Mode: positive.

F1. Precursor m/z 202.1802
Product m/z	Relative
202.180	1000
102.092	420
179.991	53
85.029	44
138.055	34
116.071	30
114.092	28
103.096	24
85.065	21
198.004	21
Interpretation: C11H24NO2+; most likely C11H23NO2 as [M+H]+. No structure assigned. tR 0.4 min.
Peak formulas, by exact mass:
  202.180: C11H24NO2+ precursor
  116.071: C5H10NO2+ (C6H14 lost)
  114.092: C6H12NO+ (C5H12O lost)
  102.092: C5H12NO+
  85.065: C5H9O+
  85.029: C4H5O2+
Ranked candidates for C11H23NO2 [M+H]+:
  21% 4-Hydroxy-1-(2-hydroxyethyl)-2,2,6,6-tetramethylpiperidine, CC1(C)CC(O)CC(C)(C)N1CCO
  79% not listed

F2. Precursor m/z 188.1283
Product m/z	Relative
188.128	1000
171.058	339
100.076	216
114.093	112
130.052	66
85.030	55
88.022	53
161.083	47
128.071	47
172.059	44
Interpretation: Tentative composition C9H18NO3+. tR 0.4 min.

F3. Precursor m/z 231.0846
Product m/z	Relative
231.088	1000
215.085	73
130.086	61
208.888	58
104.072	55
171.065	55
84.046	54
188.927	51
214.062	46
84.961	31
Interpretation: Unknown. tR 0.4 min.

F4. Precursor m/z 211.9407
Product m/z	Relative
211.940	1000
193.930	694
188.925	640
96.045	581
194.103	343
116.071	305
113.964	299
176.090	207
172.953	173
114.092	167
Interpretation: Probably not a sample metabolite as such: iron adduct ion, FeC3H7NO4Cl+. This scan alone may not settle the call. tR 0.5 min.

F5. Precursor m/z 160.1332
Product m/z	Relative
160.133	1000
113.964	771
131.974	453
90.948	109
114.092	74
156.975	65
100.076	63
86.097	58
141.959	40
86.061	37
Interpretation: Tentative composition C8H18NO2+. Some main peaks are unassigned, so the spectrum may be mixed. tR 0.5 min.

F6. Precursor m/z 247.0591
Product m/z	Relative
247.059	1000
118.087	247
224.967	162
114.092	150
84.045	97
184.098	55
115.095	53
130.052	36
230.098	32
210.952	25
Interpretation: Tentative composition C9H12KN4O2+. This ion alone may not settle the call. tR 0.5 min.

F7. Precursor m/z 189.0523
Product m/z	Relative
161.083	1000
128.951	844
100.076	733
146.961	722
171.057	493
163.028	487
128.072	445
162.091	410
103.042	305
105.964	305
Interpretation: Not annotated. tR 0.5 min.

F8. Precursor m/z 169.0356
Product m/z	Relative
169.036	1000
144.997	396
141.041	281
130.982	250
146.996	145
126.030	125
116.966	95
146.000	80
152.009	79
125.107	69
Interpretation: Ion formula C5H5N4O3+; adduct and structure open. tR 0.5 min.

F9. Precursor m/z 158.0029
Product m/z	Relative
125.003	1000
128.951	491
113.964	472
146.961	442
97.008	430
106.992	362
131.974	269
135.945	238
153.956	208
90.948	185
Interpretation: Likely inorganic or metal-containing ion. This scan alone may not settle the call. tR 0.5 min.

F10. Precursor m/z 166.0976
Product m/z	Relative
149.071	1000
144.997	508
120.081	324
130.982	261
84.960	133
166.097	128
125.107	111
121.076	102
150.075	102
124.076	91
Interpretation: C8H12N3O+; most likely C8H11N3O as [M+H]+. No structure assigned. tR 0.5 min.

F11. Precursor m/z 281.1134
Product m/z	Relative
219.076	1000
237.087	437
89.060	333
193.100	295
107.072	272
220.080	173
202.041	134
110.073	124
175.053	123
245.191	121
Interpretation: Tentative composition C13H17N2O5+. This scan alone may not settle the call. tR 0.5 min.
Peak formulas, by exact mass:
  237.087: C11H13N2O4+ (C2H4O lost)
  219.076: C11H11N2O3+ (C2H6O2 lost)
  107.072: C4H11O3+
  89.060: C4H9O2+
Ranked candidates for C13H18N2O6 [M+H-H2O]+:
  16% Cc1ccc(NC(=O)OCCO)cc1NC(=O)OCCO
  84% not listed

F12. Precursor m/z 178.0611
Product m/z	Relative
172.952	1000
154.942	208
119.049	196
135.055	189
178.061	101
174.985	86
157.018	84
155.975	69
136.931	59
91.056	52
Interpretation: Ion formula C8H8N3O2+; adduct and structure open. Some main peaks are unassigned, so the spectrum may be mixed. tR 0.5 min.

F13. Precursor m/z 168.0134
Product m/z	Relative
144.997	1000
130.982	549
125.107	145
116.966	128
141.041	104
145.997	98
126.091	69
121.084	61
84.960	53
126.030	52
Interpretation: Likely inorganic or metal-containing ion. This scan alone may not settle the call. tR 0.5 min.

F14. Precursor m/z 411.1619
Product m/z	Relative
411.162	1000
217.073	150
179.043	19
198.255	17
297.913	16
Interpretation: Tentative composition C18H28NaO9+. This ion alone may not settle the call. tR 0.5 min.

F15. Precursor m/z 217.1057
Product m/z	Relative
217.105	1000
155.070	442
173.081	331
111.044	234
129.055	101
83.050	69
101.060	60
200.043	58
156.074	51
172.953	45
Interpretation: Formula candidates: C10H17O5+ (69% of fragment height). tR 0.5 min.

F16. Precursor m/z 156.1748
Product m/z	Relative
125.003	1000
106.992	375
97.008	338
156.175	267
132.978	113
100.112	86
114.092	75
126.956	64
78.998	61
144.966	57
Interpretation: Ion formula C10H22N+; adduct and structure open. Some main peaks are unassigned, so the spectrum may be mixed. tR 0.6 min.

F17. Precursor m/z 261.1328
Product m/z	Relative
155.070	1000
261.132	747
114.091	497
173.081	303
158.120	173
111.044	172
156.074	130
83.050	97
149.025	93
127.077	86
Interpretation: Probably not a sample metabolite as such: magnesium adduct ion, MgC12H19N3O2+. tR 0.6 min.

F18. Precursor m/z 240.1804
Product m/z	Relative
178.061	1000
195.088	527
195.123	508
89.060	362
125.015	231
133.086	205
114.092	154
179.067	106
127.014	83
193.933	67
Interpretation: C10H26NO5+; most likely C10H22O5 as [M+NH4]+. No structure assigned. Some main peaks are unassigned, so the spectrum may be mixed. tR 0.6 min.

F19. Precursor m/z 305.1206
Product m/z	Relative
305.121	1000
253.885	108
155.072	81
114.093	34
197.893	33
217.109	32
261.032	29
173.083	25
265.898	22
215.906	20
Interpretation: No annotation. tR 0.6 min.

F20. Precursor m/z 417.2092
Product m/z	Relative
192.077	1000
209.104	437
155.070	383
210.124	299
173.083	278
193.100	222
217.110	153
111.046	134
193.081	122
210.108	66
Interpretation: Tentative composition C20H33O9+. This scan alone may not settle the call. tR 0.6 min.

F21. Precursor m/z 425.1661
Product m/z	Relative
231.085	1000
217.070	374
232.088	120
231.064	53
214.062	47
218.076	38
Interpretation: Formula candidates: C18H25N4O8+ (100% of fragment height). tR 0.6 min.

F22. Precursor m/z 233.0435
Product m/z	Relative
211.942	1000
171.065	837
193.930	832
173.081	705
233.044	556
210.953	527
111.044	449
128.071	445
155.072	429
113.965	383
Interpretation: Unassigned. tR 0.6 min.

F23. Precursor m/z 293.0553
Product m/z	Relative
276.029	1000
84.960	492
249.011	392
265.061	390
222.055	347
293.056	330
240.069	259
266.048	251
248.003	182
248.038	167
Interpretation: Probably not a sample metabolite as such: iron adduct ion, FeC10H18N2O3Na+. tR 0.6 min.

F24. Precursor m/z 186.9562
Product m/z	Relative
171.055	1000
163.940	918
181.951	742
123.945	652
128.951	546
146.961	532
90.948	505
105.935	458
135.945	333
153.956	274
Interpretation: Likely inorganic or metal-containing ion. tR 0.7 min.

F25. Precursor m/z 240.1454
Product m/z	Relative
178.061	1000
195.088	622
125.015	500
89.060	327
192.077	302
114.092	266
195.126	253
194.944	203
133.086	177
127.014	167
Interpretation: Tentative composition C10H18N5O2+. This ion alone may not settle the call. Some main peaks are unassigned, so the spectrum may be mixed. tR 0.7 min.

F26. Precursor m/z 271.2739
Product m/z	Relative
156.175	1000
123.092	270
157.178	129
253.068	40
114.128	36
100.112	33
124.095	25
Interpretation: C16H35N2O+; most likely C16H34N2O as [M+H]+. No structure assigned. Class: Carboxylic acids and derivatives. tR 0.7 min.
Peak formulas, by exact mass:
  156.175: C10H22N+

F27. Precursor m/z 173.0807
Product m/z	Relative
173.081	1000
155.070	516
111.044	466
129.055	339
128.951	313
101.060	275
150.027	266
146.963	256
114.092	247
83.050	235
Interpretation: Ion formula C8H13O4+; adduct and structure open. May be an in-source fragment. tR 0.7 min.

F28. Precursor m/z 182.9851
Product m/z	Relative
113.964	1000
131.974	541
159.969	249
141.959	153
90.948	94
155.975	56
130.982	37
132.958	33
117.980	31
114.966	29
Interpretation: Likely inorganic or metal-containing ion. tR 0.7 min.

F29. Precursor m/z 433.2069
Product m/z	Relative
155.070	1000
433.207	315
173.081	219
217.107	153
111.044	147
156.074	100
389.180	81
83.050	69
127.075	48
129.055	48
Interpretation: [M+H]+ of C20H32O10; best candidate, uncertain: 1,4,7,14,17,20-hexaoxacyclohexacosane-8,13,21,26-tetrone, O=C1CCCCC(=O)OCCOCCOC(=O)CCCCC(=O)OCCOCCO1. Class: Carboxylic acids and derivatives. tR 0.7 min.
Peak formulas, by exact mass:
  433.207: C20H33O10+ precursor
  389.180: C18H29O9+ (C2H4O lost)
  217.107: C10H17O5+
  173.081: C8H13O4+
  129.055: C6H9O3+
  127.075: C7H11O2+
  111.044: C6H7O2+
  83.050: C5H7O+
Ranked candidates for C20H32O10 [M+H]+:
  67% 1,4,7,14,17,20-hexaoxacyclohexacosane-8,13,21,26-tetrone, O=C1CCCCC(=O)OCCOCCOC(=O)CCCCC(=O)OCCOCCO1
  33% not listed

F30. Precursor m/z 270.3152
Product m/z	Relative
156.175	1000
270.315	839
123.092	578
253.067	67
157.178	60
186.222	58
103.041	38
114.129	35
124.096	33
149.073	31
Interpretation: Tentative composition C18H40N+. tR 0.7 min.
Peak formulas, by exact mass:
  270.315: C18H40N+ precursor
  186.222: C12H28N+ (C6H12 lost)
  156.175: C10H22N+
Ranked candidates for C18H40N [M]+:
  27% dihexyl(dipropyl)azanium, CCCCCC[N+](CCC)(CCC)CCCCCC
  73% not listed

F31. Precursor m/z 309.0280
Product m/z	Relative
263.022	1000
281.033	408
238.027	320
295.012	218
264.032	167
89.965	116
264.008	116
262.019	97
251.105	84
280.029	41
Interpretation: Mass differences fit CO to 281.033, CH3NO to 264.008, CH2O2 to 263.022. Formula candidates: C12H10N2O6P+ (66% of fragment height); C11H9N4O5S+ (77% of fragment height); C13H10ClN2O5+ (66% of fragment height). If right, neutral C12H9N2O6P, [M+H]+. Assuming C12H10N2O6P+: fragment formulas: 295.012 C11H8N2O6P+, 281.033 C11H10N2O5P+, 264.008 C11H7NO5P+, 263.022 C11H8N2O4P+, 238.027 C10H9NO4P+. tR 0.8 min.

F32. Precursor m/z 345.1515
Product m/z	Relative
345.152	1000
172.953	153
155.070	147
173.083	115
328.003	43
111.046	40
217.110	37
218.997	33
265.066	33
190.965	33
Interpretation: Tentative composition C14H26NaO8+. This ion alone may not settle the call. tR 0.8 min.

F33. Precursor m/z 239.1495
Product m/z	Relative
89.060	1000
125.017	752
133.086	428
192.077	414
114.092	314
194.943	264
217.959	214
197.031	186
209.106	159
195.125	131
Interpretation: Ion formula C10H23O6+; adduct and structure open. This scan alone may not settle the call. Some main peaks are unassigned, so the spectrum may be mixed. tR 0.8 min.

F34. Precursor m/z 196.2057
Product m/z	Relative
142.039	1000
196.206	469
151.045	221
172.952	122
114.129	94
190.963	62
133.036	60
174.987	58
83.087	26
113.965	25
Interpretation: Tentative composition C13H26N+. This scan alone may not settle the call. Some main peaks are unassigned, so the spectrum may be mixed. tR 0.8 min.

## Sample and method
Organism: Homo sapiens
Mass spectrometer: Q Exactive
Study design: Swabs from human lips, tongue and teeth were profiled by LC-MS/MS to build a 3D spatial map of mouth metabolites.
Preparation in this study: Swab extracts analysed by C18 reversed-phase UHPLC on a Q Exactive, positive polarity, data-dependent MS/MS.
Material: mouth swab
Method: C18 RP-UHPLC, Q Exactive, positive mode
Study: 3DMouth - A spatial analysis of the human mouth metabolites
